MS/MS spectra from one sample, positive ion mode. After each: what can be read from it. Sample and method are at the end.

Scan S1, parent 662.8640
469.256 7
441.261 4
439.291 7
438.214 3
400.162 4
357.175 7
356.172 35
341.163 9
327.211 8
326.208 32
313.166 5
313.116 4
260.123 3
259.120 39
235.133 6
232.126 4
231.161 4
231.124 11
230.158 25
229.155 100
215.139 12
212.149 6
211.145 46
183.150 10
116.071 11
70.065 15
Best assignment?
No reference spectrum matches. No confident formula. Low-mass fragments fit 116.071 C5H10NO2+, 70.065 C4H8N+. Observed at 28.9 min.

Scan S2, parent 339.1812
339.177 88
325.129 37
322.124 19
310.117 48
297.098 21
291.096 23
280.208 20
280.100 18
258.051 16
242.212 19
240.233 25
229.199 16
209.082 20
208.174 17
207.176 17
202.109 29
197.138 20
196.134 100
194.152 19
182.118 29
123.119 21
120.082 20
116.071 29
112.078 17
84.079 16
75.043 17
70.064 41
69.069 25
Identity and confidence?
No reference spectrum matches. No confident formula. Low-mass fragments fit 116.071 C5H10NO2+, 69.069 C5H9+. Observed at 28.9 min.

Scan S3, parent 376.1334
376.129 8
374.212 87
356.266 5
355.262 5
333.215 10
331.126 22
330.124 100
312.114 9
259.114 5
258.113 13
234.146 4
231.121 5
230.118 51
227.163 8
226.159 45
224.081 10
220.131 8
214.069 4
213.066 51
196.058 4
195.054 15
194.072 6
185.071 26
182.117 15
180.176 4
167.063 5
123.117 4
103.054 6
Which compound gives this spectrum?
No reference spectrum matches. No confident formula. Precursor loses CH2O2 to 330.124. Low-mass fragments fit 103.054 C8H7+. Observed at 28.9 min.

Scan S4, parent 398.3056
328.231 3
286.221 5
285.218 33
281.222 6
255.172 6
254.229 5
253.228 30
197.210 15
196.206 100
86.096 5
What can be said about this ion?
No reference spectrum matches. Tentative formulas, best first: C21H40N3O4+ (67% of fragment height). Observed at 29.0 min.

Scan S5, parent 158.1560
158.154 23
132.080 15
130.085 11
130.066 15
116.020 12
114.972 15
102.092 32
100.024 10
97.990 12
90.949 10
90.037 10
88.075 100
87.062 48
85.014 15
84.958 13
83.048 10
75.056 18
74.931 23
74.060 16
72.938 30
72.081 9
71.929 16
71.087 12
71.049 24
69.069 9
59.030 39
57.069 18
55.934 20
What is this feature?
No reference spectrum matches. No confident formula. Precursor loses C4H8 to 102.092. Low-mass fragments fit 72.081 C4H10N+. Observed at 29.0 min.

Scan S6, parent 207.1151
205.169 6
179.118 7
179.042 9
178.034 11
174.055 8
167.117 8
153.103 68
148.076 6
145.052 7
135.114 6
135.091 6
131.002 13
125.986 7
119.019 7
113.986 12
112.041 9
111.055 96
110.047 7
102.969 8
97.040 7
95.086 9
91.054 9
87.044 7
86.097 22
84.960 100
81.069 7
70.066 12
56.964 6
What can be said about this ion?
C11H15N2O2+; most likely C11H14N2O2 as [M+H]+. No structure assigned. (p = 0.86). Observed at 29.0 min.
Assigned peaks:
- 70.066 C4H8N+
- 81.069 C6H9+
- 86.097 C5H12N+
- 87.044 C4H7O2+
- 91.054 C7H7+
- 95.086 C7H11+
- 97.040 C4H5N2O+
- 111.055 C5H7N2O+
- 135.091 C8H11N2+
- 148.076 C9H10NO+
- 153.103 C8H13N2O+
- 179.118 C10H15N2O+

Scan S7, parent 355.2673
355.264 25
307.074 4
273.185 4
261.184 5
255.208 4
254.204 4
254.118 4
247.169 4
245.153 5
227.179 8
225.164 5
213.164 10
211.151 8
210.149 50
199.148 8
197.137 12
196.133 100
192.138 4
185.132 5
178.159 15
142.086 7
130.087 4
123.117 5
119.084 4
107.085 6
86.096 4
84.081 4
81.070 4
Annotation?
Ion formula probably C24H35O2+. Another ion of the same compound would help confirm this. Some main peaks are unassigned, so the spectrum may be mixed. Observed at 29.1 min.

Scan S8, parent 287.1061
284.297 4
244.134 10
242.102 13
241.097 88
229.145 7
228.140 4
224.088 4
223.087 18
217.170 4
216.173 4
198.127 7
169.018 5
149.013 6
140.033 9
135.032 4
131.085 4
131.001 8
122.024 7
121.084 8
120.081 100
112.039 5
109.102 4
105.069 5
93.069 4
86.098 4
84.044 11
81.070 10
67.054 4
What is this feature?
[M+H]+ of C15H14N2O4; best candidate, uncertain: O=C(NC(Cc1ccccc1)C(=O)O)c1ncccc1O. Likely class: Carboxylic acids and derivatives. (p = 0.60). Observed at 29.1 min.
Possible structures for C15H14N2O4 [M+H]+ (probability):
- O=C(NC(Cc1ccccc1)C(=O)O)c1ncccc1O, p=0.60
- something else, p=0.40
Assigned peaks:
- 67.054 C5H7+
- 81.070 C6H9+
- 84.044 C4H6NO+
- 93.069 C7H9+
- 112.039 C5H6NO2+
- 120.081 C8H10N+
- 122.024 C6H4NO2+
- 140.033 C6H6NO3+
- 223.087 C14H11N2O+
- 241.097 C14H13N2O2+

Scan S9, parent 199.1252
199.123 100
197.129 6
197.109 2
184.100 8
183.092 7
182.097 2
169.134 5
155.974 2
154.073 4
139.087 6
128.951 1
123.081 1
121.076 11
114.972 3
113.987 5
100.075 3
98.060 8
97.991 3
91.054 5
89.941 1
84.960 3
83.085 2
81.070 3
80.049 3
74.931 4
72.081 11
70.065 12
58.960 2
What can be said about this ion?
Ion formula probably C13H15N2+. The call may need more than this one scan. Observed at 29.1 min.

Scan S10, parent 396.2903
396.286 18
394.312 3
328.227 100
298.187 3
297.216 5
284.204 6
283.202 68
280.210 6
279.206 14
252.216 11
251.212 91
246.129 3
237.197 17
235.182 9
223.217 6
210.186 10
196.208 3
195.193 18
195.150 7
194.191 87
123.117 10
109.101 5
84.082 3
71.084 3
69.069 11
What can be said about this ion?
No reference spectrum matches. Tentative formulas, best first: C21H38N3O4+ (74% of fragment height). Low-mass fragments fit 123.117 C9H15+, 69.069 C5H9+. Observed at 29.2 min.

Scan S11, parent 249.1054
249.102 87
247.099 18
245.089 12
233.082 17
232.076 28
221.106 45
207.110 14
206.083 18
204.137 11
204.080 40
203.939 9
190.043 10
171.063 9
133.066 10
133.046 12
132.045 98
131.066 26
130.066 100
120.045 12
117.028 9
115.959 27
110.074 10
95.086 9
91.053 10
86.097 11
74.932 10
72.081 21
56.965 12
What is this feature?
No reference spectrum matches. No confident formula. Precursor loses NH3 to 232.076. Low-mass fragments fit 130.066 C9H8N+, 95.086 C7H11+, 72.081 C4H10N+. Often a marker: 130.066 (indole methylene); isomers are possible. Observed at 29.2 min.

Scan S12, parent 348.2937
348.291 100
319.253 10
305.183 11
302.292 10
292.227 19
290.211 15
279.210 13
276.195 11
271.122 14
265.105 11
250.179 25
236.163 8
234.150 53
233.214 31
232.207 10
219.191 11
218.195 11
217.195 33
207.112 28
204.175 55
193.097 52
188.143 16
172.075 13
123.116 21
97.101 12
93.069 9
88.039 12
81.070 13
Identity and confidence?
Ion formula probably C22H38NO2+. Observed at 29.3 min.

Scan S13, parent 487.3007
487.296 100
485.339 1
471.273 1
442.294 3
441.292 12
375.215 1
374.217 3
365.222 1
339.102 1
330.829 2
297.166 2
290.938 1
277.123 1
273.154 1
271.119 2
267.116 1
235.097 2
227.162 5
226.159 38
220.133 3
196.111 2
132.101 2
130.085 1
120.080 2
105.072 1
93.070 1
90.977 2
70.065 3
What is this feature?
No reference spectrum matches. No confident formula. Precursor loses CH2O2 to 441.292. Low-mass fragments fit 70.065 C4H8N+. Observed at 29.3 min.

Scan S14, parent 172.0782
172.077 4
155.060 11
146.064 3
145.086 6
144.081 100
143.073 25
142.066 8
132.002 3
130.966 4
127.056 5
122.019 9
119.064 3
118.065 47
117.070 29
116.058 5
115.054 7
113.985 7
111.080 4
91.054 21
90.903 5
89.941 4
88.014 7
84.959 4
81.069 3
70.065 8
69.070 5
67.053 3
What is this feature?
Ion formula probably C11H10NO+. (p = 0.68). Observed at 29.4 min.
Assigned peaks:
- 91.054 C7H7+
- 115.054 C9H7+
- 117.070 C9H9+
- 118.065 C8H8N+
- 143.073 C10H9N+•
- 144.081 C10H10N+
- 172.077 C11H10NO+ precursor

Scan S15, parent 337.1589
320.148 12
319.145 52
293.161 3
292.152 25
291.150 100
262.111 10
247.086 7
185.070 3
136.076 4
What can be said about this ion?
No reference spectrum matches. Tentative formulas, best first: C20H21N2O3+ (61% of fragment height). If right, neutral C20H20N2O3, [M+H]+. Assuming C20H21N2O3+: fragment formulas: 319.145 C20H19N2O2+, 291.150 C19H19N2O+, 247.086 C16H11N2O+. Precursor loses H2O to 319.145, CH2O2 to 291.150. Observed at 29.4 min.

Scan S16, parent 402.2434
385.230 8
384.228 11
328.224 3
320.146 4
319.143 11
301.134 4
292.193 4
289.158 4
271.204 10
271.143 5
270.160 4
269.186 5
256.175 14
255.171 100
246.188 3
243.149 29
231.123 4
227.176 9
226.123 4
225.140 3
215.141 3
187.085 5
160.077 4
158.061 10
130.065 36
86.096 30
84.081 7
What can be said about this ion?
C22H32N3O4+; most likely C22H31N3O4 as [M+H]+. No structure assigned. (p = 0.90). Observed at 29.5 min.
Assigned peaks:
- 84.081 C5H10N+
- 86.096 C5H12N+
- 130.065 C9H8N+
- 158.061 C10H8NO+
- 226.123 C15H16NO+
- 227.176 C12H23N2O2+
- 243.149 C15H19N2O+
- 255.171 C13H23N2O3+
- 269.186 C14H25N2O3+
- 384.228 C22H30N3O3+

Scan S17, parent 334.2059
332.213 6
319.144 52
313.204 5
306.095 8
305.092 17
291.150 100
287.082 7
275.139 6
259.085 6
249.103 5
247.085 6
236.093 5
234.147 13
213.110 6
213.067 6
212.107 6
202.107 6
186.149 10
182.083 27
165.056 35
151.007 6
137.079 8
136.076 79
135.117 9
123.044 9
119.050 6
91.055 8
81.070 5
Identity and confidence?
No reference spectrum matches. No confident formula. Low-mass fragments fit 135.117 C10H15+, 123.044 C7H7O2+, 81.070 C6H9+. Observed at 29.5 min.

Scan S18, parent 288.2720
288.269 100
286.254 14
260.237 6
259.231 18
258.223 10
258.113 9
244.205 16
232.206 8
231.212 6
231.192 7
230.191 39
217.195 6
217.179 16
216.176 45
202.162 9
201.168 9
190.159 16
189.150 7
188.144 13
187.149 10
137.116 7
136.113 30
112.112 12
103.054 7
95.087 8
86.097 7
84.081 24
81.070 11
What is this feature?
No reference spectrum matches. Tentative formulas, best first: C20H34N+ (70% of fragment height). Assuming C20H34N+: main product ions: 258.223 C18H28N+, 244.205 C17H26N+, 232.206 C16H26N+, 231.212 C17H27+, 230.191 C16H24N+, 217.195 C16H25+, 216.176 C15H22N+, 190.159 C13H20N+, 188.144 C13H18N+, 187.149 C14H19+, 136.113 C9H14N+, 112.112 C7H14N+, 103.054 C8H7+, 86.097 C5H12N+, 84.081 C5H10N+, 81.070 C6H9+. Precursor loses C4H8 to 232.206. Observed at 29.5 min.

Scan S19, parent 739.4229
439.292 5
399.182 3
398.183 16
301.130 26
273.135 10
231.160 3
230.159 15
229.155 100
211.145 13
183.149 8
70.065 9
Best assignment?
C37H55N8O8+; most likely C37H54N8O8 as [M+H]+. No structure assigned. (p = 0.80). Observed at 29.6 min.
Assigned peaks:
- 70.065 C4H8N+
- 183.149 C10H19N2O+
- 211.145 C11H19N2O2+
- 229.155 C11H21N2O3+
- 273.135 C14H17N4O2+
- 301.130 C15H17N4O3+
- 398.183 C20H24N5O4+
- 439.292 C22H39N4O5+

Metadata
Acquired on: maXis
Preparation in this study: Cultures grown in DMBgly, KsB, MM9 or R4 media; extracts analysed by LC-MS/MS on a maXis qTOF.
Sample metadata: run type: medium control; medium: MM9
Dataset: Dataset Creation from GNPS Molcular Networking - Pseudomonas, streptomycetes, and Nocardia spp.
Tags: paired omics, Pseudomonas, Nocardia, Streptomycetes
